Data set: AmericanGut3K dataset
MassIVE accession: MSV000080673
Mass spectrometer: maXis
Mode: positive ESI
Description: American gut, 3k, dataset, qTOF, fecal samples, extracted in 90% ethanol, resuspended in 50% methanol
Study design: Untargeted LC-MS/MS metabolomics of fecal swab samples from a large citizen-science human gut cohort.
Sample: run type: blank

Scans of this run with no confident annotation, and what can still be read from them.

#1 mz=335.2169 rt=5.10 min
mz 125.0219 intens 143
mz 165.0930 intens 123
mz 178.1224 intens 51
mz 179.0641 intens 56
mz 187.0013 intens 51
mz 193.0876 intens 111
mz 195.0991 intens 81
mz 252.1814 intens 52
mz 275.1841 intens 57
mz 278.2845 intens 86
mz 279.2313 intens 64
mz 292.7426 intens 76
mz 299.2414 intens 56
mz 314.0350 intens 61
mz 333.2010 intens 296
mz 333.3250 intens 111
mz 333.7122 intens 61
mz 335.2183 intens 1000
Ion formula probably C18H32NaO4+. This scan alone may not settle the call.

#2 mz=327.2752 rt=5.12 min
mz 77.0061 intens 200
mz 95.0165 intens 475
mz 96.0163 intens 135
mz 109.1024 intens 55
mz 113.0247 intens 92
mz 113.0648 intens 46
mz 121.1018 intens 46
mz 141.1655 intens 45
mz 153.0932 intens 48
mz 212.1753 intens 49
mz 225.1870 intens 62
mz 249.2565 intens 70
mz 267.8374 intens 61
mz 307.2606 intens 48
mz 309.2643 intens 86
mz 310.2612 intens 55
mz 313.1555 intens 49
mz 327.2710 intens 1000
Losses from the precursor: H2O to 309.2643. Fragments with one fitting formula: 121.1018 C9H13+.

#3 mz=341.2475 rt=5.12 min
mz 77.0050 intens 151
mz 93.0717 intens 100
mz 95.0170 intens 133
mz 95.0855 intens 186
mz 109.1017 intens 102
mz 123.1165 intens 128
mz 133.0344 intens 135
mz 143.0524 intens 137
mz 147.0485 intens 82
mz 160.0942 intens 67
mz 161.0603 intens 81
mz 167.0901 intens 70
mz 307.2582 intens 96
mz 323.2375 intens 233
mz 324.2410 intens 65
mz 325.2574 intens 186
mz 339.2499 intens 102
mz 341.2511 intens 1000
Losses from the precursor: H2O to 323.2375, H2S to 307.2582. Fragments with one fitting formula: 123.1165 C9H15+, 109.1017 C8H13+, 95.0855 C7H11+.

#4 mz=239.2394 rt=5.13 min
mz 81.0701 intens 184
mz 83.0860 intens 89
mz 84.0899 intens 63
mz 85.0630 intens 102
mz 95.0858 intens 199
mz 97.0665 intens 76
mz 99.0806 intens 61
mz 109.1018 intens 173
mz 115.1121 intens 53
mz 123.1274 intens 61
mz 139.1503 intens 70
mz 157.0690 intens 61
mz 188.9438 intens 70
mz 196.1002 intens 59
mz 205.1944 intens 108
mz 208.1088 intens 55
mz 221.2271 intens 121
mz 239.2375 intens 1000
Fragments with one fitting formula: 109.1018 C8H13+, 83.0860 C6H11+.

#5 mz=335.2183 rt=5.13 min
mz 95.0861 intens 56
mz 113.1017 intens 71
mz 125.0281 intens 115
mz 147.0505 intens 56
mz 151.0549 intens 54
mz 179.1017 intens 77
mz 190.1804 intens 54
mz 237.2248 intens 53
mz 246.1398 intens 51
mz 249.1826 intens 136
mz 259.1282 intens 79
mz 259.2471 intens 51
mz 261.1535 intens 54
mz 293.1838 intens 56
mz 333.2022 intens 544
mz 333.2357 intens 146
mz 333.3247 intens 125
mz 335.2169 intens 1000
Ion formula probably C18H32NaO4+. This scan alone may not settle the call.

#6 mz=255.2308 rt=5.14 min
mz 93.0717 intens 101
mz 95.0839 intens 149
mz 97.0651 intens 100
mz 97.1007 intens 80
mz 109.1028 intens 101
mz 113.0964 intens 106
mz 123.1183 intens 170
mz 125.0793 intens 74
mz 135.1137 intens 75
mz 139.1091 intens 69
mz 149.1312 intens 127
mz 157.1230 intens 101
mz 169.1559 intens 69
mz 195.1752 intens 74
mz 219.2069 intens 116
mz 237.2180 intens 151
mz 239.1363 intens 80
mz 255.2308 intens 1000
Ion formula probably C16H31O2+.

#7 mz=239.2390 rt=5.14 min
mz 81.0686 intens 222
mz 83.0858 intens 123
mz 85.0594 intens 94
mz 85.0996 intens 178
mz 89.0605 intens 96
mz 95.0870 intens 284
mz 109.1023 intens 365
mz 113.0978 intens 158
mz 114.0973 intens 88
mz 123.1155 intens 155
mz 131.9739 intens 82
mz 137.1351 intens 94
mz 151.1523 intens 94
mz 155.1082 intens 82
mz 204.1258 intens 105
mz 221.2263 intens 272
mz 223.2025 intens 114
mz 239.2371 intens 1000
Fragments with one fitting formula: 83.0858 C6H11+.

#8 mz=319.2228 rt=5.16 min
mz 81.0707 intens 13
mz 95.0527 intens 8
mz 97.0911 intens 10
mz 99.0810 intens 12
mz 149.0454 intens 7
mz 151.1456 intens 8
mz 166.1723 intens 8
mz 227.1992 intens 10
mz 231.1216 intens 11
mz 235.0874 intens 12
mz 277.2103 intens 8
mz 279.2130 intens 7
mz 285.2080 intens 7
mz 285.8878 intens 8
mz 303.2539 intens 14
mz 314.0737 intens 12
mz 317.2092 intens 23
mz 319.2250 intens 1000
Ion formula probably C18H32NaO3+. Another ion of the same compound would help confirm this.

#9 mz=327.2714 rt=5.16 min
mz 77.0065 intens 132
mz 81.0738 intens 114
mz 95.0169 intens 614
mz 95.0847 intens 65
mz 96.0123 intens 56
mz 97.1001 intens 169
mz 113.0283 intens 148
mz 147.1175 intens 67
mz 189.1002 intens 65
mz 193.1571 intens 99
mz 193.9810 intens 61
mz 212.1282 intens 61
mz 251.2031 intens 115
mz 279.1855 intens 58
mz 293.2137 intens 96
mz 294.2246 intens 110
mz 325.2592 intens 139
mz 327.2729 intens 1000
Fragments with one fitting formula: 97.1001 C7H13+, 95.0847 C7H11+.

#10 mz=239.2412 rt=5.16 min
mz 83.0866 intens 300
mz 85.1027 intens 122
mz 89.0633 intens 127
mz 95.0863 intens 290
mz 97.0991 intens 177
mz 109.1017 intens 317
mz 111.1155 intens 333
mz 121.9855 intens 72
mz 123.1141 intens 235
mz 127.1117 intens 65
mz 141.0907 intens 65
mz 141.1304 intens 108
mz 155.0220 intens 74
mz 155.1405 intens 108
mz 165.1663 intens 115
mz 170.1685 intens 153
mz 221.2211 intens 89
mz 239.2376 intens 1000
Unknown.

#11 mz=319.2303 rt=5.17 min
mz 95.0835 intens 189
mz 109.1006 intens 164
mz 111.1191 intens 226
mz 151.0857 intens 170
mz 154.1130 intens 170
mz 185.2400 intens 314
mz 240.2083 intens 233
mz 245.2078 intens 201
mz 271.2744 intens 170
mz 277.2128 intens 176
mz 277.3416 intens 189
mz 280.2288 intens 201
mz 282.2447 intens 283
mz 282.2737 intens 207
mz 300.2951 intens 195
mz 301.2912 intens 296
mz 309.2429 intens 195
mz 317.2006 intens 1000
Fragments with one fitting formula: 109.1006 C8H13+.

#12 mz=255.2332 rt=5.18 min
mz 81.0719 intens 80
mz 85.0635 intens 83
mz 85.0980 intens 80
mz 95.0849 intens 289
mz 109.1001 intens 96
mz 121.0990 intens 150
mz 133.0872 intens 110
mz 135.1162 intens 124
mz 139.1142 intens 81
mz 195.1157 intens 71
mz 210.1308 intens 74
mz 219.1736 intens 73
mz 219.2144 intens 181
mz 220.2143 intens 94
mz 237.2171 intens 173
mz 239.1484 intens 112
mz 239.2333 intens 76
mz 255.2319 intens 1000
Ion formula probably C16H31O2+.

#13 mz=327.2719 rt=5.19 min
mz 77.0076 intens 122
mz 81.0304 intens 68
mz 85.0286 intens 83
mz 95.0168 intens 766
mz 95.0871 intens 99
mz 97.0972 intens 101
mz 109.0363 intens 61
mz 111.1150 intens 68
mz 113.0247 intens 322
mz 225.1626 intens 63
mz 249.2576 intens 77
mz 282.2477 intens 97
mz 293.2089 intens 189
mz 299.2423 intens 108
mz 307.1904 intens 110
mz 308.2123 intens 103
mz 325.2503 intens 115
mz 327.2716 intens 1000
Fragments with one fitting formula: 85.0286 C4H5O2+.

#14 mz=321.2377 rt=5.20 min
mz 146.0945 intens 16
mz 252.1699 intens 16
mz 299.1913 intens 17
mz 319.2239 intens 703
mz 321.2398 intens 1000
Formula candidates: C15H33N2O5+ (score 0.26, explains 46%).

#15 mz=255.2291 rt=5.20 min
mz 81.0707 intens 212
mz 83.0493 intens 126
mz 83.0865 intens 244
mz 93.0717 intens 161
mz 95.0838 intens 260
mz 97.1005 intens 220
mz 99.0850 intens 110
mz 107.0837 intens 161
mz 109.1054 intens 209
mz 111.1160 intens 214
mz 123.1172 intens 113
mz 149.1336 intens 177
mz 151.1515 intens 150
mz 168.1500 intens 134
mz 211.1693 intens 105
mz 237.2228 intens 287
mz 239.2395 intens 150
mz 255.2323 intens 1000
Fragments with one fitting formula: 111.1160 C8H15+.

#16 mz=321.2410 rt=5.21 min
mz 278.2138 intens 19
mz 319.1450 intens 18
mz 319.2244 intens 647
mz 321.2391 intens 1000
Formula candidates: C20H33O3+ (score 0.16, explains 31%).

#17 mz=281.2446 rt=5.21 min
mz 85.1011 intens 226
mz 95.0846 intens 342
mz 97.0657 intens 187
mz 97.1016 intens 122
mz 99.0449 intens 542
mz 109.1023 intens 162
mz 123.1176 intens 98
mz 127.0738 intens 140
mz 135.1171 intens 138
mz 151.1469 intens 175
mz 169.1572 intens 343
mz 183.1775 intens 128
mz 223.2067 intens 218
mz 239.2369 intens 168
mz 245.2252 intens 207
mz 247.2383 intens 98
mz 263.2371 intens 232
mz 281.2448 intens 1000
Fragments with one fitting formula: 95.0846 C7H11+, 85.1011 C6H13+.

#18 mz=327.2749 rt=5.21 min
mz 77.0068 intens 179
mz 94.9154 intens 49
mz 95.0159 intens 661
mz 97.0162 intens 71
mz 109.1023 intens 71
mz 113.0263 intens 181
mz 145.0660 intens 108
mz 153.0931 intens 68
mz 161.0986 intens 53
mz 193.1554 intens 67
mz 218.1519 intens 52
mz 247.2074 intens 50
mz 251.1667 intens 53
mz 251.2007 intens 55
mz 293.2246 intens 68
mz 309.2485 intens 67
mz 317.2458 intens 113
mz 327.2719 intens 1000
Unknown.

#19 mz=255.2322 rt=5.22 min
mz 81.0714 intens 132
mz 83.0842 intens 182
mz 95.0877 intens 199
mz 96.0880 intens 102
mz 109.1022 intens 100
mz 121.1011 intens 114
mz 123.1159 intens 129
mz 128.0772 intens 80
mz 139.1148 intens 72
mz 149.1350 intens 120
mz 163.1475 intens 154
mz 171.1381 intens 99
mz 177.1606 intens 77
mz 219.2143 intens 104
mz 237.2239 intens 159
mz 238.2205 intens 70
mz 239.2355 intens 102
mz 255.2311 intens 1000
Ion formula probably C16H31O2+.

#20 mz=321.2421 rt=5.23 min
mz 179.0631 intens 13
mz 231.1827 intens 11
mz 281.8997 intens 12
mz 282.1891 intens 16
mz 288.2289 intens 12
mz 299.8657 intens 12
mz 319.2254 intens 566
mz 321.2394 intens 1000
C20H33O3+; most likely C20H32O3 as [M+H]+. No structure assigned.

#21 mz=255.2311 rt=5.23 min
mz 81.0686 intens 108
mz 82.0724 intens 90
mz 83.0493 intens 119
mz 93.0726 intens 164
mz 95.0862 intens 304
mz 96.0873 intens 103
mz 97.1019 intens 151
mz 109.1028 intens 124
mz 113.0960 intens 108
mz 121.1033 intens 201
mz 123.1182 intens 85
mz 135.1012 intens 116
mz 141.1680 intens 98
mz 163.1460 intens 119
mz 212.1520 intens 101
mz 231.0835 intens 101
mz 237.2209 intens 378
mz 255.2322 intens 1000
The ion is C16H31O2+.

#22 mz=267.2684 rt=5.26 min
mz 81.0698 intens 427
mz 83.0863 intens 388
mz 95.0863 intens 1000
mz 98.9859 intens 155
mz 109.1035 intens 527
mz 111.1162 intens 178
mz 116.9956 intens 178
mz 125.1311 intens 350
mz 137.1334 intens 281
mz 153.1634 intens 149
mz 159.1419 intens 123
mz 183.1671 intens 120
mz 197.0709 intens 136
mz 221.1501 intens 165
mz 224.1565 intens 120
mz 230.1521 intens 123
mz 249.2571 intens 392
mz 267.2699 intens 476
The ion is C18H35O+.

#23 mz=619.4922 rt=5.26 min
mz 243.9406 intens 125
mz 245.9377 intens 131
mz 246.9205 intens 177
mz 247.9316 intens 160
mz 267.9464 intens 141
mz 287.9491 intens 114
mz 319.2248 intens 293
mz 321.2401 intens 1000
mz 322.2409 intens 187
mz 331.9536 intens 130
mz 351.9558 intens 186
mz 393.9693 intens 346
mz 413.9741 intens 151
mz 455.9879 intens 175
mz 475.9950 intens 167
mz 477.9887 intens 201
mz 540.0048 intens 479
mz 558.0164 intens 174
Ion formula probably C38H67O6+. Some main peaks are unassigned, so the spectrum may be mixed.

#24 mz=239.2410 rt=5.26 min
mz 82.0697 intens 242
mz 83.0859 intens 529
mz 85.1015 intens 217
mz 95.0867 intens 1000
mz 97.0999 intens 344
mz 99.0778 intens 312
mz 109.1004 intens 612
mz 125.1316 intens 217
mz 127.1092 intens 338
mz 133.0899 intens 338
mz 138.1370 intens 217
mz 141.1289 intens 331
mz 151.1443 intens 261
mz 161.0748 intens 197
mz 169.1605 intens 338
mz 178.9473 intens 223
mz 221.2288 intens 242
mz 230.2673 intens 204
No confident match or formula.

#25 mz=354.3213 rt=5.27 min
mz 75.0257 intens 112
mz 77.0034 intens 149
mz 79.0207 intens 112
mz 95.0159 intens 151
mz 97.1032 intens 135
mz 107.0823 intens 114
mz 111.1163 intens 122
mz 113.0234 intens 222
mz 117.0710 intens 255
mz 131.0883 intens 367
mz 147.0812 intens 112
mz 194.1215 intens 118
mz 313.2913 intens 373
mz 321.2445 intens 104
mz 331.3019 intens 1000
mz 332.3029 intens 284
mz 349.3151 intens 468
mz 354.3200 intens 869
Fragments with one fitting formula: 113.0234 C5H5O3+, 111.1163 C8H15+.
